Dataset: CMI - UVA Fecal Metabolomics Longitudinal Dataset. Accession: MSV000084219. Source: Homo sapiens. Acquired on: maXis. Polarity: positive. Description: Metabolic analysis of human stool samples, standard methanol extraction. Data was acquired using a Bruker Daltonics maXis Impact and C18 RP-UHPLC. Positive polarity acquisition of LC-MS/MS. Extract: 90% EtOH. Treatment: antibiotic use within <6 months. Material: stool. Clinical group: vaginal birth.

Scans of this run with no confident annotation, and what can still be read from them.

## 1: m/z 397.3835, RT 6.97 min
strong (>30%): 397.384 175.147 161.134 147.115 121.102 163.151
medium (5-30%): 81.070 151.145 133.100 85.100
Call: Small ions: 81.070 C6H9+.

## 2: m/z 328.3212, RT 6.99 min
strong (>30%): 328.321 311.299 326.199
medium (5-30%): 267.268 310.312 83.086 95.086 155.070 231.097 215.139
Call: The ion is C20H42NO2+.

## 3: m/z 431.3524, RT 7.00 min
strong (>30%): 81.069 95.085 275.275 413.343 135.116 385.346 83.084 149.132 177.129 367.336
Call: Losses from the precursor: CH2O2 to 385.346, CH2O2 + H2O to 367.336. Small ions: 149.132 C11H17+, 135.116 C10H15+, 95.085 C7H11+, 81.069 C6H9+.

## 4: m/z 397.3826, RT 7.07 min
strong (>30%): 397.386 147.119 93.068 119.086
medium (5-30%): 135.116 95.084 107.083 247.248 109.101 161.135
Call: Unknown.

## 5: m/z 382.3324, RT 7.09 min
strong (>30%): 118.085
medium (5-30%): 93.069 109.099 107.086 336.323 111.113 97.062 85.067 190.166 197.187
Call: Likely formula C23H43NO3 ([M+H]+, ion C23H44NO3+). (p = 0.83).
Peaks:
  m/z 118.085 C5H12NO2+
  m/z 93.069 C7H9+

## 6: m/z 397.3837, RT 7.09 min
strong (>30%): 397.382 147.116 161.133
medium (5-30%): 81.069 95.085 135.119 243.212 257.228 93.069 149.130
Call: Tentative composition C29H49+.

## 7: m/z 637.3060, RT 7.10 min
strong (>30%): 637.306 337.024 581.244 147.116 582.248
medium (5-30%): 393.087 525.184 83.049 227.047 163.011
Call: Tentative composition C33H51O8P2+. (p = 0.70).
Possible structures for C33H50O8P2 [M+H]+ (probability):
  CC(C)(C)c1ccc(OP2(=O)OCC3(CO2)COP(=O)(Oc2ccc(C(C)(C)C)cc2C(C)(C)C)OC3)c(C(C)(C)C)c1, p=0.48
  something else, p=0.52
Peaks:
  m/z 637.306 C33H51O8P2+ precursor
  m/z 337.024 C18H10O5P+
  m/z 147.116 C11H15+
  m/z 83.049 C5H7O+

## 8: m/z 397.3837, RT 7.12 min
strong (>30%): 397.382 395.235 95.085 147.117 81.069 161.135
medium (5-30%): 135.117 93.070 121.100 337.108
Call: Tentative composition C29H49+. A better scan would help confirm this.
